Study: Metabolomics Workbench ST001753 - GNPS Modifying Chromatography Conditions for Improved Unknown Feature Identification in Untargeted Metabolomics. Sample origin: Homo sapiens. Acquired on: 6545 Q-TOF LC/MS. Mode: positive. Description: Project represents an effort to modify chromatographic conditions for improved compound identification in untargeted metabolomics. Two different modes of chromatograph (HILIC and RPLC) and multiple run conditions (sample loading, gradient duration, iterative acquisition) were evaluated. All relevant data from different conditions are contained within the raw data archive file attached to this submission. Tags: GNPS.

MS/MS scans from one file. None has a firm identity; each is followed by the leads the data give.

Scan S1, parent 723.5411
[86.0960, 4] <C5H12N+>
[104.1080, 1]
[146.9813, 1]
[184.0721, 1]
[206.0505, 2]
[441.3502, 1]
[515.3717, 1]
[540.4734, 13]
[541.4796, 1]
[573.7169, 1]
[655.9540, 1]
[664.4657, 31] <C36H68NNaO6P+ (C3H9N lost)>
[664.5533, 1]
[665.4657, 6]
[665.5646, 1]
[665.9984, 1]
[666.1935, 1]
[723.5391, 100] <C39H77N2NaO6P+ (precursor)>
Result: Tentatively the lipid SM 34:2;O2 (C39H77N2O6P, [M+Na]+). (p = 0.53)

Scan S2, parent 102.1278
[41.0394, 17] <C3H5+ (C3H11N lost)>
[42.0352, 5]
[44.0493, 7] <C2H6N+ (C4H10 lost)>
[46.0299, 10]
[46.0656, 29] <C2H8N+ (C4H8 lost)>
[57.0702, 15] <C4H9+ (C2H7N lost)>
[58.0658, 100] <C3H8N+ (C3H8 lost)>
[59.0723, 3]
[72.0810, 6] <C4H10N+ (C2H6 lost)>
[73.9365, 6]
[73.9525, 2]
[74.0965, 51] <C4H12N+ (C2H4 lost)>
[102.1281, 36] <C6H16N+ (precursor)>
Result: [M+H]+ of C6H15N, probably Triethylamine, CCN(CC)CC. Likely class: Organonitrogen compounds. (p = 0.80).
Possible structures for C6H15N [M+H]+ (probability): Triethylamine, CCN(CC)CC (80%); not listed (20%)

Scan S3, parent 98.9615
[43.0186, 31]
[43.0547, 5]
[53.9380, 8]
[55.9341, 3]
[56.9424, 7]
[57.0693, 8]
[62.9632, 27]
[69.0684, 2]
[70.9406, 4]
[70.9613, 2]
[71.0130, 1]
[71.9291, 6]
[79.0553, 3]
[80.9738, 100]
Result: Reads as inorganic or metal-containing ion. (p = 0.80)

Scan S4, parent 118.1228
[41.0378, 2]
[42.0339, 5] <C2H4N+ (C4H12O lost)>
[44.0500, 93] <C2H6N+ (C4H10O lost)>
[45.0339, 43] <C2H5O+ (C4H11N lost)>
[46.0650, 9] <C2H8N+ (C4H8O lost)>
[56.0509, 2]
[58.0655, 69] <C3H8N+ (C3H8O lost)>
[59.0732, 100]
[59.9293, 1]
[60.9299, 1]
[67.9351, 3]
[70.0641, 2]
[72.0811, 63] <C4H10N+ (C2H6O lost)>
[72.9364, 4]
[73.9362, 2]
[74.0971, 12] <C4H12N+ (C2H4O lost)>
[76.9351, 3]
[85.9359, 3]
[90.0894, 2]
[100.1121, 54] <C6H14N+ (H2O lost)>
[118.1224, 20] <C6H16NO+ (precursor)>
Result: [M+H]+ of C6H15NO, probably N,N-Diethylethanolamine, CCN(CC)CCO. (p = 0.80).
Possible structures for C6H15NO [M+H]+ (probability): N,N-Diethylethanolamine, CCN(CC)CCO (80%); not listed (20%)

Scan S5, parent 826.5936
[139.1109, 1]
[184.0720, 69] <C5H15NO4P+>
[185.0749, 1]
[741.1724, 2]
[808.4296, 2]
[808.5823, 100] <C46H83NO8P+ (H2O lost)>
[809.1069, 1]
[809.4369, 1]
[809.5860, 28]
[826.5900, 5] <C46H85NO9P+ (precursor)>
Result: C46H85NO9P+; most likely C46H84NO9P as [M+H]+. No structure assigned. (p = 0.85)

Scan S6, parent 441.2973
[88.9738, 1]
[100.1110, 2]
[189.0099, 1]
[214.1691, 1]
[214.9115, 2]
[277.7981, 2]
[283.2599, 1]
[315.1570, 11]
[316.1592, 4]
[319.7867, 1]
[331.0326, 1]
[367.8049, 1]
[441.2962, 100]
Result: Tentatively Diisononyl phthalate, CC(C)CCCCCCOC(=O)c1ccccc1C(=O)OCCCCCCC(C)C or a related isomer (C26H42O4, [M+Na]+).

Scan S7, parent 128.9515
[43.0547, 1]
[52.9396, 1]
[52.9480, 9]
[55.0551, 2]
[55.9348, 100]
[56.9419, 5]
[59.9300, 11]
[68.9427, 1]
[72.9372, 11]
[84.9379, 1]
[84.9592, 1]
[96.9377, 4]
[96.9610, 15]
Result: Reads as inorganic or metal-containing ion. (p = 0.80)

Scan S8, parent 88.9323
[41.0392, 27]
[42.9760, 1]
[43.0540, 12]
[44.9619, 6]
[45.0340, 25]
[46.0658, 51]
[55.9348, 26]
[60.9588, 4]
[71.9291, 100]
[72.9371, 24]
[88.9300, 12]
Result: Reads as iron adduct ion (FeHO2+). (p = 0.97)

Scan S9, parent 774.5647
[86.0958, 3]
[124.9985, 2]
[184.0724, 94] <C5H15NO4P+>
[185.0764, 3]
[774.5632, 100] <C42H81NO9P+ (precursor)>
Result: C42H81NO9P+; most likely C42H80NO9P as [M+H]+. No structure assigned. Likely class: Glycerophospholipids. (p = 0.85)

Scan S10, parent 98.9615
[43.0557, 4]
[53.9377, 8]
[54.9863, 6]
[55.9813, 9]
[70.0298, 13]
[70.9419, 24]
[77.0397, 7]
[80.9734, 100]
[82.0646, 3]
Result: Reads as inorganic or metal-containing ion. (p = 0.80)

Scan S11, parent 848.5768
[90.9726, 1]
[140.0335, 2] <C6H6NO3+>
[184.0662, 2]
[186.2206, 3] <C12H28N+>
[255.1537, 2]
[528.3351, 3] <C30H50NaO4P+•>
[597.7905, 1]
[644.8419, 1]
[647.9279, 1]
[665.4368, 2]
[665.5089, 6]
[685.7766, 1]
[696.8378, 1]
[706.1847, 2]
[707.3001, 1]
[757.7234, 2]
[766.7175, 1]
[789.5031, 15] <C43H75NaO9P+ (C3H9N lost)>
[790.4860, 2]
[790.5182, 4]
[790.9312, 1]
[791.8892, 2]
[792.0781, 2]
[799.1141, 1]
[807.9711, 1]
[830.5665, 1] <C46H82NNaO8P+ (H2O lost)>
[830.6135, 1]
[848.5757, 100] <C46H84NNaO9P+ (precursor)>
Result: C46H84NNaO9P+; most likely C46H84NO9P as [M+Na]+. No structure assigned. Likely class: Glycerophospholipids. (p = 0.75)

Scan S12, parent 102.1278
[41.0392, 12] <C3H5+ (C3H11N lost)>
[44.0501, 27] <C2H6N+ (C4H10 lost)>
[45.0323, 7]
[46.0290, 11]
[46.0657, 26] <C2H8N+ (C4H8 lost)>
[52.9400, 3]
[57.0709, 3]
[57.9334, 2]
[58.0652, 100] <C3H8N+ (C3H8 lost)>
[71.9301, 6]
[72.0792, 4]
[72.9354, 3]
[73.9338, 2]
[74.0583, 3]
[74.0980, 45]
[77.0374, 3]
[87.0653, 3]
[102.1273, 72] <C6H16N+ (precursor)>
Result: Tentatively Triethylamine, CCN(CC)CC (C6H15N, [M+H]+). This spectrum alone may not be enough to confirm it. (p = 0.52).
Possible structures for C6H15N [M+H]+ (probability): Triethylamine, CCN(CC)CC (52%); not listed (48%)

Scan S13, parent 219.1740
[43.0170, 5] <C2H3O+>
[54.9448, 3]
[57.0697, 100] <C4H9+>
[57.9359, 6]
[59.0504, 5]
[87.0426, 13]
[87.0651, 1]
[105.0710, 18]
[121.1029, 11]
[131.8584, 3]
[133.1008, 33] <C10H13+ (C5H10O lost)>
[133.1472, 3]
[145.0596, 4]
[147.0808, 6] <C10H11O+ (C5H12 lost)>
[151.1490, 4]
[157.8720, 6]
[161.1280, 5]
[163.1112, 39] <C11H15O+ (C4H8 lost)>
[172.8610, 14]
[173.0465, 7]
[177.1249, 9]
[177.1627, 7] <C13H21+ (C2H2O lost)>
[190.1295, 3]
[203.1460, 9]
[219.1745, 83] <C15H23O+ (precursor)>
Result: C15H23O+; most likely C15H22O as [M+H]+. No structure assigned. (p = 0.84)

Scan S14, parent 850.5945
[86.0916, 3]
[90.9782, 6]
[104.1046, 2]
[162.1032, 4]
[184.0726, 100] <C5H15NO4P+>
[201.1090, 2]
[226.9483, 2]
[364.9259, 4]
[443.2448, 2]
[475.4416, 7]
[547.0563, 2]
[667.5245, 4]
[668.7980, 3]
[752.8826, 2]
[769.9247, 3]
[770.9381, 4]
[782.5684, 5] <C44H81NO8P+ (C4H4O lost)>
[783.2864, 2]
[791.5165, 6] <C45H76O9P+ (C3H9N lost)>
[811.3408, 3]
[818.3640, 4]
[819.4000, 2]
[832.3995, 2]
[832.5237, 4]
[832.5848, 77] <C48H83NO8P+ (H2O lost)>
[833.5856, 26]
[834.7933, 2]
[850.5892, 64] <C48H85NO9P+ (precursor)>
Result: Probably PC 40:6;O, C48H84NO9P, as [M+H]+. (p = 0.84)

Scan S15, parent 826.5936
[60.0806, 1]
[104.1065, 1]
[184.0731, 65] <C5H15NO4P+>
[808.5836, 100] <C46H83NO8P+ (H2O lost)>
[809.5883, 16]
[826.5912, 9] <C46H85NO9P+ (precursor)>
Result: C46H85NO9P+; most likely C46H84NO9P as [M+H]+. No structure assigned. (p = 0.85)

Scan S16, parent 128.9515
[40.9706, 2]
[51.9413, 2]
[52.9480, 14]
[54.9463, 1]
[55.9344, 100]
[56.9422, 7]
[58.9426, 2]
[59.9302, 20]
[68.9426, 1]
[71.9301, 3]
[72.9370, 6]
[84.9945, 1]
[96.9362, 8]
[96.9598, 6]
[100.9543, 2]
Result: Reads as inorganic or metal-containing ion. (p = 0.80)

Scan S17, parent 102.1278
[41.0397, 13]
[44.0498, 23] <C2H6N+ (C4H10 lost)>
[45.0326, 8]
[46.0295, 12]
[46.0653, 36] <C2H8N+ (C4H8 lost)>
[55.9571, 4]
[57.0700, 15] <C4H9+ (C2H7N lost)>
[58.0657, 95] <C3H8N+ (C3H8 lost)>
[58.9797, 7]
[72.0803, 36] <C4H10N+ (C2H6 lost)>
[72.9370, 5]
[73.9395, 9]
[74.0967, 100] <C4H12N+ (C2H4 lost)>
[87.0656, 4]
[102.1279, 99] <C6H16N+ (precursor)>
Result: [M+H]+ of C6H15N, probably Triethylamine, CCN(CC)CC. Likely class: Organonitrogen compounds. (p = 0.80).
Possible structures for C6H15N [M+H]+ (probability): Triethylamine, CCN(CC)CC (80%); not listed (20%)

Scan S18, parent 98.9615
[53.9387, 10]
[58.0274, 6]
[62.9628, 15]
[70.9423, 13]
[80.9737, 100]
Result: Reads as inorganic or metal-containing ion. (p = 0.80)

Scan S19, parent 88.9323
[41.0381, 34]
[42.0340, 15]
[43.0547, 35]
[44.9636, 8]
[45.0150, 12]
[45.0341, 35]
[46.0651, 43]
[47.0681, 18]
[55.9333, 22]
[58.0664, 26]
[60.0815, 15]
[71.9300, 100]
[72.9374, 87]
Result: Reads as iron adduct ion (FeHO2+). (p = 0.97)
